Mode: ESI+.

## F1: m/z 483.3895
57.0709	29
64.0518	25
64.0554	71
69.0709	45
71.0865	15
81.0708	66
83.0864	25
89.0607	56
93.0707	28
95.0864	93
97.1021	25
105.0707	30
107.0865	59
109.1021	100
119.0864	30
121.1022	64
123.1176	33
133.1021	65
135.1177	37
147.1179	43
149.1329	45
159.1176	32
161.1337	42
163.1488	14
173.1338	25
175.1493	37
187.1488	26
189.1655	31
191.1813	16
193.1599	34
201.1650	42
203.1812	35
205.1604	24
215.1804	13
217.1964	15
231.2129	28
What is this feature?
Small ions: 119.0864 C9H11+, 109.1021 C8H13+, 107.0865 C8H11+, 105.0707 C8H9+, 97.1021 C7H13+, 95.0864 C7H11+, 93.0707 C7H9+, 89.0607 C4H9O2+, 83.0864 C6H11+, 81.0708 C6H9+, 71.0865 C5H11+, 69.0709 C5H9+, 57.0709 C4H9+. Commonly read as 89.0607 (polyethylene glycol unit), though other structures fit. Eluted at 506 s.

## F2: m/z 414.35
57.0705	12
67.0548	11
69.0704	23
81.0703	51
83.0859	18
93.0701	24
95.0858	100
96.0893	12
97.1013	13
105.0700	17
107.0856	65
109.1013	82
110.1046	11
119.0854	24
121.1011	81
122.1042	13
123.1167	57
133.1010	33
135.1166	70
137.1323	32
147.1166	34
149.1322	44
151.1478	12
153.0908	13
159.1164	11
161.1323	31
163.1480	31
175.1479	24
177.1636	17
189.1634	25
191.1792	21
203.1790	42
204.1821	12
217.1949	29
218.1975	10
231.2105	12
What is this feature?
Small ions: 151.1478 C11H19+, 137.1323 C10H17+, 119.0854 C9H11+, 109.1013 C8H13+, 107.0856 C8H11+, 105.0700 C8H9+, 97.1013 C7H13+, 95.0858 C7H11+, 93.0701 C7H9+, 83.0859 C6H11+, 81.0703 C6H9+, 69.0704 C5H9+, 67.0548 C5H7+, 57.0705 C4H9+. Eluted at 507 s.

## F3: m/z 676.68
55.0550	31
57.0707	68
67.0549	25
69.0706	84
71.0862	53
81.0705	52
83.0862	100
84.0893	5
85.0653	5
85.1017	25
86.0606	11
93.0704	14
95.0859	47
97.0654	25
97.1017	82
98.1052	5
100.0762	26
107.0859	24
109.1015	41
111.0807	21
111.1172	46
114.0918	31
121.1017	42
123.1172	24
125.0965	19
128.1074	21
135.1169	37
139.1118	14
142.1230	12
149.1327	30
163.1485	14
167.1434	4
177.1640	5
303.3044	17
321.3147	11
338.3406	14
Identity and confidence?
The ion is C44H87N2O2+. What was isolated is the M+1 isotope of that ion. Confidence 0.91. Eluted at 504 s.

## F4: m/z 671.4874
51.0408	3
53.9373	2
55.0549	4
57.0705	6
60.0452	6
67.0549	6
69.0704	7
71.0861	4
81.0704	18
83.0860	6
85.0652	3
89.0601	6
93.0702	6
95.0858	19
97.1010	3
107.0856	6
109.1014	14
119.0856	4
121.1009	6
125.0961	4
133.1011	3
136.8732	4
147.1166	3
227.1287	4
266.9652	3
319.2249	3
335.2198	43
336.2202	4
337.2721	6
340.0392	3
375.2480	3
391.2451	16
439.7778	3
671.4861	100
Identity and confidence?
Small ions: 119.0856 C9H11+, 109.1014 C8H13+, 107.0856 C8H11+, 97.1010 C7H13+, 95.0858 C7H11+, 93.0702 C7H9+, 89.0601 C4H9O2+, 83.0860 C6H11+, 81.0704 C6H9+, 71.0861 C5H11+, 69.0704 C5H9+, 67.0549 C5H7+, 60.0452 C2H6NO+, 57.0705 C4H9+, 55.0549 C4H7+. Eluted at 510 s.

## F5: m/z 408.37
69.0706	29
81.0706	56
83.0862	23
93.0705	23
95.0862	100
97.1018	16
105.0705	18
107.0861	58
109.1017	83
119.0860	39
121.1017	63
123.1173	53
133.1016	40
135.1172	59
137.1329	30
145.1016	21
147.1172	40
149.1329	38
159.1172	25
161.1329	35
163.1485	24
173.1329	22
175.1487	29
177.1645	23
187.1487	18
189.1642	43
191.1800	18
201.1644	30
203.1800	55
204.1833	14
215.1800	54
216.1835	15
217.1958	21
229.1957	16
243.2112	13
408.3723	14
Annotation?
Tentative composition C30H47+. What was isolated is the M+1 isotope of that ion. Confidence 0.84. Eluted at 511 s.

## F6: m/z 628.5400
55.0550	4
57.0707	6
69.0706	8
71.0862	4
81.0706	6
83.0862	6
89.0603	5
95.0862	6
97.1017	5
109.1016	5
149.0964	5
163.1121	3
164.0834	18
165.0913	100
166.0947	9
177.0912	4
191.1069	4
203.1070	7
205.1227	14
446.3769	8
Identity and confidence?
Small ions: 95.0862 C7H11+, 83.0862 C6H11+, 81.0706 C6H9+, 69.0706 C5H9+, 57.0707 C4H9+. Eluted at 504 s.

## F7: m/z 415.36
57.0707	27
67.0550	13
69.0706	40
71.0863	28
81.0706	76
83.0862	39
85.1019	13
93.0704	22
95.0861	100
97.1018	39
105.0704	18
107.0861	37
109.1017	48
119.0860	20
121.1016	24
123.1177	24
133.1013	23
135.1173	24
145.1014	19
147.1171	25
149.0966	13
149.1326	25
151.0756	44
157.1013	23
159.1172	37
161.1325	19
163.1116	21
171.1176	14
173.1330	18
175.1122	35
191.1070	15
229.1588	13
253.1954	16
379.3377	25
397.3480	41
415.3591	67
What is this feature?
Small ions: 171.1176 C13H15+, 157.1013 C12H13+, 119.0860 C9H11+, 109.1017 C8H13+, 107.0861 C8H11+, 105.0704 C8H9+, 97.1018 C7H13+, 95.0861 C7H11+, 93.0704 C7H9+, 85.1019 C6H13+, 83.0862 C6H11+, 81.0706 C6H9+, 71.0863 C5H11+, 69.0706 C5H9+, 67.0550 C5H7+, 57.0707 C4H9+. Eluted at 509 s.

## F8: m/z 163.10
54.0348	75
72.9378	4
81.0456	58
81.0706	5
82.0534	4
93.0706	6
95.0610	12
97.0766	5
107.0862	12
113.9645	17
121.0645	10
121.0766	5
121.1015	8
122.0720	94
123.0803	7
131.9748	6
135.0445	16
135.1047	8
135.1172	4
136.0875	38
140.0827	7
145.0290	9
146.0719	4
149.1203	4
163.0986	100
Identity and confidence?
Small ions: 107.0862 C8H11+, 95.0610 C5H7N2+, 93.0706 C7H9+, 81.0456 C4H5N2+, 54.0348 C3H4N+. Eluted at 508 s.

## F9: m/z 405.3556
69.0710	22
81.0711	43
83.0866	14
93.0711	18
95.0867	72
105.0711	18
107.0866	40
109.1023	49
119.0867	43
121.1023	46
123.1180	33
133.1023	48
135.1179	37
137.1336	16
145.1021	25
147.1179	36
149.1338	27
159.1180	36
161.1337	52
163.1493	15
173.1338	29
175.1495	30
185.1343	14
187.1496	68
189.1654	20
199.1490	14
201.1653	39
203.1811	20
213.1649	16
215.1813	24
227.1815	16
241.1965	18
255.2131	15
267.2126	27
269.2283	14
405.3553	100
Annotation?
Small ions: 137.1336 C10H17+, 119.0867 C9H11+, 109.1023 C8H13+, 107.0866 C8H11+, 105.0711 C8H9+, 95.0867 C7H11+, 93.0711 C7H9+, 83.0866 C6H11+, 81.0711 C6H9+, 69.0710 C5H9+. Eluted at 506 s.

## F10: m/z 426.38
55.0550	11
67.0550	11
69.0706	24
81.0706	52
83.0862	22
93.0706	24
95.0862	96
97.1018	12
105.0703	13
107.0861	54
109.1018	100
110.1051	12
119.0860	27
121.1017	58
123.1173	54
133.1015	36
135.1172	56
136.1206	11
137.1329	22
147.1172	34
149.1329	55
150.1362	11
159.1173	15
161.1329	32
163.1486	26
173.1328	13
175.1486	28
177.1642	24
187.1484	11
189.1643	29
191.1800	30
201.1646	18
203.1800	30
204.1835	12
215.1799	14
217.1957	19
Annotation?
Small ions: 137.1329 C10H17+, 119.0860 C9H11+, 109.1018 C8H13+, 107.0861 C8H11+, 105.0703 C8H9+, 97.1018 C7H13+, 95.0862 C7H11+, 93.0706 C7H9+, 83.0862 C6H11+, 81.0706 C6H9+, 69.0706 C5H9+, 67.0550 C5H7+, 55.0550 C4H7+. Eluted at 511 s.

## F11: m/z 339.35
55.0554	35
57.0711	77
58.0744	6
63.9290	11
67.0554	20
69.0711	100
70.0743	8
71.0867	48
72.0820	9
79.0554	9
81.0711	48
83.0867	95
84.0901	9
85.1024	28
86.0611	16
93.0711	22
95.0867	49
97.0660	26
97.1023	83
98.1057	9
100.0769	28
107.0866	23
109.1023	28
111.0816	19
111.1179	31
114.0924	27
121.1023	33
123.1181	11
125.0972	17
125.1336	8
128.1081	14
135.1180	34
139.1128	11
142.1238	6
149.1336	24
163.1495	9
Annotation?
Small ions: 139.1128 C9H15O+, 128.1081 C7H14NO+, 125.1336 C9H17+, 125.0972 C8H13O+, 114.0924 C6H12NO+, 111.1179 C8H15+, 111.0816 C7H11O+, 109.1023 C8H13+, 107.0866 C8H11+, 100.0769 C5H10NO+, 97.1023 C7H13+, 97.0660 C6H9O+, 95.0867 C7H11+, 93.0711 C7H9+, 86.0611 C4H8NO+, 85.1024 C6H13+, 83.0867 C6H11+, 81.0711 C6H9+, 79.0554 C6H7+, 72.0820 C4H10N+, 71.0867 C5H11+, 69.0711 C5H9+, 67.0554 C5H7+, 57.0711 C4H9+, 55.0554 C4H7+. Eluted at 506 s.

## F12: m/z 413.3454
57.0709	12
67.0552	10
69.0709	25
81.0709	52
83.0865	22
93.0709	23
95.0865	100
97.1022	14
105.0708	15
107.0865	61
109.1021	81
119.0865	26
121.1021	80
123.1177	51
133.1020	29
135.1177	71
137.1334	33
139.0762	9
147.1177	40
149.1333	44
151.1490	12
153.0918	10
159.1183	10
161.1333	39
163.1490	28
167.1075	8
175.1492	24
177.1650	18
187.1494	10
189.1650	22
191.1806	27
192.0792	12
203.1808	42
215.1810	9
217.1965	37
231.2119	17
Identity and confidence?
Small ions: 151.1490 C11H19+, 137.1334 C10H17+, 119.0865 C9H11+, 109.1021 C8H13+, 107.0865 C8H11+, 105.0708 C8H9+, 97.1022 C7H13+, 95.0865 C7H11+, 93.0709 C7H9+, 83.0865 C6H11+, 81.0709 C6H9+, 69.0709 C5H9+, 67.0552 C5H7+, 57.0709 C4H9+. Eluted at 506 s.

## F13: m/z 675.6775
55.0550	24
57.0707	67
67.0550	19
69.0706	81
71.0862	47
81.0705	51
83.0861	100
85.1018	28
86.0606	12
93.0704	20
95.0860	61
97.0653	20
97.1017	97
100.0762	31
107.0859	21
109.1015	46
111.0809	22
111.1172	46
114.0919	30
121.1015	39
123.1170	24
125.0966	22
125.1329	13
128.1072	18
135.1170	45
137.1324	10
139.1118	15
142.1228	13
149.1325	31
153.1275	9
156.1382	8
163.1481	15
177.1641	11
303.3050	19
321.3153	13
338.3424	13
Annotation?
Small ions: 137.1324 C10H17+, 125.1329 C9H17+, 111.1172 C8H15+, 109.1015 C8H13+, 107.0859 C8H11+, 97.1017 C7H13+, 97.0653 C6H9O+, 95.0860 C7H11+, 93.0704 C7H9+, 86.0606 C4H8NO+, 85.1018 C6H13+, 83.0861 C6H11+, 81.0705 C6H9+, 71.0862 C5H11+, 69.0706 C5H9+, 67.0550 C5H7+, 57.0707 C4H9+, 55.0550 C4H7+. Eluted at 504 s.

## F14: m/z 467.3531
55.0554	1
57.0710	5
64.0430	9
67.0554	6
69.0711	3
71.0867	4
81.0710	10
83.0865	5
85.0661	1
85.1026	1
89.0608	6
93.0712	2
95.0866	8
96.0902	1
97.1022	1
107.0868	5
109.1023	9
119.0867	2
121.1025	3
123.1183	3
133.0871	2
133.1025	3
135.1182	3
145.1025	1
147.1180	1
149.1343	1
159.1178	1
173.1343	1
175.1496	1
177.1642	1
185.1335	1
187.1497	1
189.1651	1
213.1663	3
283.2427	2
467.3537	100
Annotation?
Small ions: 119.0867 C9H11+, 109.1023 C8H13+, 107.0868 C8H11+, 97.1022 C7H13+, 95.0866 C7H11+, 89.0608 C4H9O2+, 83.0865 C6H11+, 81.0710 C6H9+, 71.0867 C5H11+, 69.0711 C5H9+, 67.0554 C5H7+, 57.0710 C4H9+, 55.0554 C4H7+. Commonly read as 89.0608 (polyethylene glycol unit), though other structures fit. Eluted at 506 s.

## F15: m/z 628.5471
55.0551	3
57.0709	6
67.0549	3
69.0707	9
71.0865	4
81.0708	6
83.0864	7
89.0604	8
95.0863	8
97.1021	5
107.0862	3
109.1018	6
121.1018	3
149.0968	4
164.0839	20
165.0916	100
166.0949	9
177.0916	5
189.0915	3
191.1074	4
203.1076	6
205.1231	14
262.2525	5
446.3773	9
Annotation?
Small ions: 109.1018 C8H13+, 95.0863 C7H11+, 89.0604 C4H9O2+, 83.0864 C6H11+, 81.0708 C6H9+, 69.0707 C5H9+, 57.0709 C4H9+. Eluted at 508 s.

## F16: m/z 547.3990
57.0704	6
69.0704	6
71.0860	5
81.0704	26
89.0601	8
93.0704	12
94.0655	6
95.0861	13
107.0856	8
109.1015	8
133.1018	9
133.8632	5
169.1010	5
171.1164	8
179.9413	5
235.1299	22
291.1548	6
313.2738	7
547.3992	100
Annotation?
Small ions: 169.1010 C13H13+, 109.1015 C8H13+, 107.0856 C8H11+, 95.0861 C7H11+, 94.0655 C6H8N+, 93.0704 C7H9+, 89.0601 C4H9O2+, 81.0704 C6H9+, 71.0860 C5H11+, 69.0704 C5H9+, 57.0704 C4H9+. Commonly read as 89.0601 (polyethylene glycol unit), though other structures fit. Eluted at 509 s.

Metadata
Source: Euphorbiaceae
Instrument: Q-Exactive Plus
Preparation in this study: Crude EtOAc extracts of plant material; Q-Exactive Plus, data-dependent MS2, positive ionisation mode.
Extract: ethyl acetate
Method: Q-Exactive Plus, ddMS2, positive mode
Setting: New Caledonia
Material: plant crude extract
Project: New Caledonian Euphorbiaceae part1
